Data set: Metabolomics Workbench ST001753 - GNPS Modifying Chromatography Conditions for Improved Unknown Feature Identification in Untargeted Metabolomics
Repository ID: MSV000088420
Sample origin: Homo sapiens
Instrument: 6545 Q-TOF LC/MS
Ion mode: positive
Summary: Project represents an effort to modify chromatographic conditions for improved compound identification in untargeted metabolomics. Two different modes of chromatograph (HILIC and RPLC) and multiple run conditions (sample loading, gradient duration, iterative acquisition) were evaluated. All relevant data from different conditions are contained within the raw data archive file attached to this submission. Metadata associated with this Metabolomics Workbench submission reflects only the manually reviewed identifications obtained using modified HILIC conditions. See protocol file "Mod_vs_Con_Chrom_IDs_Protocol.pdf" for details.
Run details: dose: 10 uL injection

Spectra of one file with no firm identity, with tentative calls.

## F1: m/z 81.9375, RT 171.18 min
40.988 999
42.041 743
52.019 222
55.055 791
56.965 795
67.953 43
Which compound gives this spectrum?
Likely inorganic or metal-containing ion.

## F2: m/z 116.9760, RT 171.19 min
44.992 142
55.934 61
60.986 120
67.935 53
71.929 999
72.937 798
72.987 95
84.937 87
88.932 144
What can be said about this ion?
Likely inorganic or metal-containing ion.

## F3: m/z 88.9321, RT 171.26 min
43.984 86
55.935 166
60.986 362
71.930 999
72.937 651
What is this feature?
Likely inorganic or metal-containing ion.

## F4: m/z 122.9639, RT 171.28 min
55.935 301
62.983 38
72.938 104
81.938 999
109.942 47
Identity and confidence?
Likely inorganic or metal-containing ion.

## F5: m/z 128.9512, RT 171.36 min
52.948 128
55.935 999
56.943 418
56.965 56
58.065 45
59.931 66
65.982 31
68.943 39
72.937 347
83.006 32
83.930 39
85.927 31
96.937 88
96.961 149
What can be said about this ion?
Likely inorganic or metal-containing ion.

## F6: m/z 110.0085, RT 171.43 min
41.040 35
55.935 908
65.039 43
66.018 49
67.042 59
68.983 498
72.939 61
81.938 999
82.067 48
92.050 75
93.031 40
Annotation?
Likely inorganic or metal-containing ion.

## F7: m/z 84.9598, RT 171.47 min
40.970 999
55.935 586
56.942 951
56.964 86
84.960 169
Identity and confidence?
Likely inorganic or metal-containing ion.

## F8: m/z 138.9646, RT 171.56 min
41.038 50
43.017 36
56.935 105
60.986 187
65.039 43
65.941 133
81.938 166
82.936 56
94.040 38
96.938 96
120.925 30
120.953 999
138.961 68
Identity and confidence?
Likely inorganic or metal-containing ion.

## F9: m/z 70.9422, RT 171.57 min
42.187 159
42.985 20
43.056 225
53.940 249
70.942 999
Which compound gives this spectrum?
Likely inorganic or metal-containing ion.

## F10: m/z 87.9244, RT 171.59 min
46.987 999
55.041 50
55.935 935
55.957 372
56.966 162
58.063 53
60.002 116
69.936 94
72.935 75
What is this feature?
Likely inorganic or metal-containing ion.

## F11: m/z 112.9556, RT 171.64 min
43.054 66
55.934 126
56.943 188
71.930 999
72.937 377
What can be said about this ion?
Likely inorganic or metal-containing ion.

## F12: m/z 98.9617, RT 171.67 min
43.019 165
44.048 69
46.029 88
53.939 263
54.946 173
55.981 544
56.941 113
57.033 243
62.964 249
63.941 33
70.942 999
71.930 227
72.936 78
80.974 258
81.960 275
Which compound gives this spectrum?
Likely inorganic or metal-containing ion.

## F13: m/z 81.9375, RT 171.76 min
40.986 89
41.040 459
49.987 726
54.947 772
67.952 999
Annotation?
Likely inorganic or metal-containing ion.

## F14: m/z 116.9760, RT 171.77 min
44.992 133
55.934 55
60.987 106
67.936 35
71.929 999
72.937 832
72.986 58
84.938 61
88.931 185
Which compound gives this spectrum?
Likely inorganic or metal-containing ion.

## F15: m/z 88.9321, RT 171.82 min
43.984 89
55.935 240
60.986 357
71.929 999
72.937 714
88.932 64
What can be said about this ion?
Likely inorganic or metal-containing ion.

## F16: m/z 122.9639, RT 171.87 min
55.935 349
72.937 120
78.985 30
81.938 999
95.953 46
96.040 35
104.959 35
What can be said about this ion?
Likely inorganic or metal-containing ion.
